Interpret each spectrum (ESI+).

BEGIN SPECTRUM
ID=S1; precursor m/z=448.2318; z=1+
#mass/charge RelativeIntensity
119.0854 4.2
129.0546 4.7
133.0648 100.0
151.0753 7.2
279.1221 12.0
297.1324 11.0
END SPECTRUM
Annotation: Likely formula C24H30O7 ([M+NH4]+, ion C24H34NO7+). Class: Benzene and substituted derivatives. (p = 0.89). Observed at 10.4 min.
Fragment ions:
119.0854 = C9H11+
129.0546 = C6H9O3+
133.0648 = C9H9O+
151.0753 = C9H11O2+
279.1221 = C15H19O5+
297.1324 = C15H21O6+

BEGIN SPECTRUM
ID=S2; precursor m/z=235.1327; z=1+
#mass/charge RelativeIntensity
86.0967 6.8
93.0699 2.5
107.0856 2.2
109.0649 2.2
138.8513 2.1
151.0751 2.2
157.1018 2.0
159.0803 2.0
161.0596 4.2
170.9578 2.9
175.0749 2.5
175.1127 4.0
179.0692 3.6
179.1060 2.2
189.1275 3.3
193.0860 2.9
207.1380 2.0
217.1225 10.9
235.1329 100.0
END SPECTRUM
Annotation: Precursor loses H2O to 217.1225, CH2O2 to 189.1275, C4H8 to 179.0692, C2H4O2 to 175.1127. No confident formula. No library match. Observed at 10.7 min.

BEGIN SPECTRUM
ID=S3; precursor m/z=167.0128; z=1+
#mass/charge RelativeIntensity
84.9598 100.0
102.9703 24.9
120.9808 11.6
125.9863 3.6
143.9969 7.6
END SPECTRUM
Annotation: Reads as inorganic or metal-containing ion. (p = 0.80). Observed at 10.7 min.

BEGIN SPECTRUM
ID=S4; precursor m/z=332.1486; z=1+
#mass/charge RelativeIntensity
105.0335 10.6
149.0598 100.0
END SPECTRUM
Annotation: [M+NH4]+ of C18H18O5; probably Diethylene glycol dibenzoate, O=C(OCCOCCOC(=O)c1ccccc1)c1ccccc1 or a near isomer. Class: Benzene and substituted derivatives. (p = 0.87). Observed at 10.6 min.
Candidates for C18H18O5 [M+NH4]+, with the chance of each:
Diethylene glycol dibenzoate, O=C(OCCOCCOC(=O)c1ccccc1)c1ccccc1 0.46
not listed 0.54
Fragment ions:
105.0335 = C7H5O+
149.0598 = C9H9O2+

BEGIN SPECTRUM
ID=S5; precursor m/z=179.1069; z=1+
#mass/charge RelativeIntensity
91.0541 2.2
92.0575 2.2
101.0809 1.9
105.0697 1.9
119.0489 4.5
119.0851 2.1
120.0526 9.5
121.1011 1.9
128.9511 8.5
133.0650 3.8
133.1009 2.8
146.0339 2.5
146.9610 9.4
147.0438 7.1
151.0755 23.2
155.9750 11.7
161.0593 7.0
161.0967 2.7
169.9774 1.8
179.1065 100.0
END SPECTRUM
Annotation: Tentative composition C11H15O2+. This scan alone may not settle the call. Observed at 10.5 min.

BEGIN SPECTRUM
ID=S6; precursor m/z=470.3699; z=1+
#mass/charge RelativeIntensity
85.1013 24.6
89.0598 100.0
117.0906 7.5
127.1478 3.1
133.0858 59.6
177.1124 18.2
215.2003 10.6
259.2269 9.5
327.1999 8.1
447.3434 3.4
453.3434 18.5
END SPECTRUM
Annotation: [M+NH4]+ of C23H48O8; best candidate, uncertain: CCCCCCCCCOCCOCCOCCOCCOCCOCCOCCO. Class: Organooxygen compounds. (p = 0.62). Observed at 11.0 min.
Candidates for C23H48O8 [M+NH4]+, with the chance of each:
CCCCCCCCCOCCOCCOCCOCCOCCOCCOCCO 0.62
not listed 0.38
Fragment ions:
85.1013 = C6H13+
89.0598 = C4H9O2+
117.0906 = C6H13O2+
133.0858 = C6H13O3+
177.1124 = C8H17O4+
215.2003 = C13H27O2+
327.1999 = C14H31O8+
453.3434 = C23H49O8+ (NH3 lost)

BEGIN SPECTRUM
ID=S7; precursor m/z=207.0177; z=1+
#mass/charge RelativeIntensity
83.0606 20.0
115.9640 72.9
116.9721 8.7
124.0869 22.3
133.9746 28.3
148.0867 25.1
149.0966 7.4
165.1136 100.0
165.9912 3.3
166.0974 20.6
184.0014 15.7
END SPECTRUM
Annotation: No confident formula. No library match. Observed at 10.7 min.

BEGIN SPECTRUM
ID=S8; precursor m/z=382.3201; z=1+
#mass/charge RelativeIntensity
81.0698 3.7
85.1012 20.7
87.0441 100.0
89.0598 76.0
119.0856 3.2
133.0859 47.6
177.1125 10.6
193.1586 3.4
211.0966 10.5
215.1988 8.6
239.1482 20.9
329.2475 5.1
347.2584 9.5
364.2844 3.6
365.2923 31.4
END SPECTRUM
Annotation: Precursor loses NH3 to 365.2923. No confident formula. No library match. Observed at 11.1 min.

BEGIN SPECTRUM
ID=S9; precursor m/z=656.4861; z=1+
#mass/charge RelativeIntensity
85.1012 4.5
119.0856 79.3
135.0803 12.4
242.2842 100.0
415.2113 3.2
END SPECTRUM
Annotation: Candidate ion formulas, none certain: C40H66NO6+, score 0.27; C33H71NO9P+, score 0.26. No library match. Observed at 10.5 min.

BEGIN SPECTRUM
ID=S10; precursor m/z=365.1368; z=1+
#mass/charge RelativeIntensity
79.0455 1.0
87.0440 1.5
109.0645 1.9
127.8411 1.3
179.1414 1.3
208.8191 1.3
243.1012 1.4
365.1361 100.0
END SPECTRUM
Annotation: Tentative composition C20H22NaO5+. This ion alone may not settle the call. Observed at 10.9 min.

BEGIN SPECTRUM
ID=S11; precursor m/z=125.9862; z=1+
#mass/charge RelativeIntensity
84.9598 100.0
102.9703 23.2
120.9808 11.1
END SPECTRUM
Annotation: Likely calcium adduct ion: CaC3H4NO2+. (p = 0.65). Observed at 10.4 min.

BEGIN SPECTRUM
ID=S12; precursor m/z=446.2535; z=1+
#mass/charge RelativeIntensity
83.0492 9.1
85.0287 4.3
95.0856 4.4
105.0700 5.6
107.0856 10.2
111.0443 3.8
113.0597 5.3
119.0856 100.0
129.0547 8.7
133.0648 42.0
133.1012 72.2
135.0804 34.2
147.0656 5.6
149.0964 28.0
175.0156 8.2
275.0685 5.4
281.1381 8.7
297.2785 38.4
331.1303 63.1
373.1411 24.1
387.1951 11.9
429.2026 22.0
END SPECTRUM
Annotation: Likely formula C25H32O6 ([M+NH4]+, ion C25H36NO6+). (p = 0.76). Observed at 10.9 min.
Candidates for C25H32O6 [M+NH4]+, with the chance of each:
Cc1ccc(C2OC3COC(c4ccc(C(C)C)cc4)OC3C(C(O)CO)O2)cc1C 0.11
Cc1ccc(C2OCC3OC(c4ccc(C(C)C)cc4)OC(C(O)CO)C3O2)cc1C 0.04
not listed 0.85
Fragment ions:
83.0492 = C5H7O+
85.0287 = C4H5O2+
95.0856 = C7H11+
105.0700 = C8H9+
107.0856 = C8H11+
113.0597 = C6H9O2+
119.0856 = C9H11+
129.0547 = C6H9O3+
133.0648 = C9H9O+
133.1012 = C10H13+
135.0804 = C9H11O+
147.0656 = C6H11O4+
149.0964 = C10H13O+
281.1381 = C15H21O5+

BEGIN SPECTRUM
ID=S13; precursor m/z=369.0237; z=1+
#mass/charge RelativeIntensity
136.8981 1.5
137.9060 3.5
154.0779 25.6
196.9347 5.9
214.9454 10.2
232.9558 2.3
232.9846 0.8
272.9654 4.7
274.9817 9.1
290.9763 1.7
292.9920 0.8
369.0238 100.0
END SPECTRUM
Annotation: Reads as inorganic or metal-containing ion. (p = 0.80). Observed at 10.9 min.

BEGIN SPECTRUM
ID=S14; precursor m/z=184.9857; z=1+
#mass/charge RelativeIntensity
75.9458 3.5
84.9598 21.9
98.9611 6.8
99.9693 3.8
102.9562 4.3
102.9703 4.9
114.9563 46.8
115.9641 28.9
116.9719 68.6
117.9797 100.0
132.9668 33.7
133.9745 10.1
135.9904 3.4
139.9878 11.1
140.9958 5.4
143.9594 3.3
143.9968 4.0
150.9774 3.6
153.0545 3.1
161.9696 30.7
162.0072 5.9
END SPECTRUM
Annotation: Reads as inorganic or metal-containing ion. (p = 0.80). Observed at 10.9 min.

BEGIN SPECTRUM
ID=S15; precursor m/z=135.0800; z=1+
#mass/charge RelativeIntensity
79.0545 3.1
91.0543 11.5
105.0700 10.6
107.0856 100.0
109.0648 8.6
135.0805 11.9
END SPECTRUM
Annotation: Likely formula C9H10O ([M+H]+, ion C9H11O+). Class: Benzene and substituted derivatives. (p = 0.88). Observed at 10.5 min.
Candidates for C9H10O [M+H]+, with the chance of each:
3,4-Dimethylbenzaldehyde, Cc1ccc(C=O)cc1C 0.15
2,4-Dimethylbenzaldehyde, Cc1ccc(C=O)c(C)c1 0.07
3,5-Dimethylbenzaldehyde, Cc1cc(C)cc(C=O)c1 0.04
not listed 0.74
Fragment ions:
91.0543 = C7H7+ (C2H4O lost)
105.0700 = C8H9+ (CH2O lost)
107.0856 = C8H11+ (CO lost)
109.0648 = C7H9O+ (C2H2 lost)
135.0805 = C9H11O+ precursor

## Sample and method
Run details: blank or medium control
